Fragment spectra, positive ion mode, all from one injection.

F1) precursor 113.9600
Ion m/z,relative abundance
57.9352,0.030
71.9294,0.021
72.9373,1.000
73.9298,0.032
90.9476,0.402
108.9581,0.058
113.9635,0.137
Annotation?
Reads as inorganic or metal-containing ion. Retention time: 13 s.

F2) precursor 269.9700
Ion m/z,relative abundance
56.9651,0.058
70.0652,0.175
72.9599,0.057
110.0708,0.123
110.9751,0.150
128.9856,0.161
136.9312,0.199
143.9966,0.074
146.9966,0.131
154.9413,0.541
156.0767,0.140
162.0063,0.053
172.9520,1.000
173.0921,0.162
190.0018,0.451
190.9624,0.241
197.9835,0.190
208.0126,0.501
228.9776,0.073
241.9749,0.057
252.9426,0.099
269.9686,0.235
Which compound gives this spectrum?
Reads as metal adduct ion. Retention time: 18 s.

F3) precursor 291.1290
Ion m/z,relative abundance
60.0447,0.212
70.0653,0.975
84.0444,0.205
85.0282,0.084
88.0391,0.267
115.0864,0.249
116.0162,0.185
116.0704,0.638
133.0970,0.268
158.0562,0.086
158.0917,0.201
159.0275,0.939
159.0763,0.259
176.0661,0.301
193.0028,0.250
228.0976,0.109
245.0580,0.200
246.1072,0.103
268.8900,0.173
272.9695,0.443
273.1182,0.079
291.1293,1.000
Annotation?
Likely Argininosuccinic acid, N=C(NCCCC(N)C(=O)O)NC(CC(=O)O)C(=O)O (C10H18N4O6, [M+H]+). Likely class: Carboxylic acids and derivatives. Retention time: 19 s.
Ranked candidates for C10H18N4O6 [M+H]+: Argininosuccinic acid, N=C(NCCCC(N)C(=O)O)NC(CC(=O)O)C(=O)O (83%); other (17%)
Fragment ions: 60.0447 = C2H6NO+; 70.0653 = C4H8N+; 84.0444 = C4H6NO+; 85.0282 = C4H5O2+; 88.0391 = C3H6NO2+; 115.0864 = C5H11N2O+ (C5H8N2O5 lost); 116.0704 = C5H10NO2+ (*CCCC(N)C(=O)O); 133.0970 = C5H13N2O2+ (*NCCCC(N)C(=O)O); 158.0562 = C5H8N3O3+ (C5H11NO3 lost); 158.0917 = C6H12N3O2+ (*C(=N)NCCCC(N)C(=O)O); 159.0275 = C4H5N3O4+•; 159.0763 = C6H11N2O3+ (C4H8N2O3 lost); 176.0661 = C5H10N3O4+ (*NC(=N)NC(CC(=O)O)C(=O)O); 228.0976 = C9H14N3O4+ (CH5NO2 lost); 246.1072 = C9H16N3O5+ (CH3NO lost); 273.1182 = C10H17N4O5+ (H2O lost); 291.1293 = precursor

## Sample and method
Sample origin: Mus musculus
Mass spectrometer: Q Exactive
Study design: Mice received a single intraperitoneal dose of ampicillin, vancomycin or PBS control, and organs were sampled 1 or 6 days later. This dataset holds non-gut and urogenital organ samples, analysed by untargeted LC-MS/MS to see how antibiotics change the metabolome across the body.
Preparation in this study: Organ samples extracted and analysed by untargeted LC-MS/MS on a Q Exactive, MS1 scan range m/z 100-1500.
Sex: female
Material: brain
Project: ABX 3D Mouse Plates 22-28
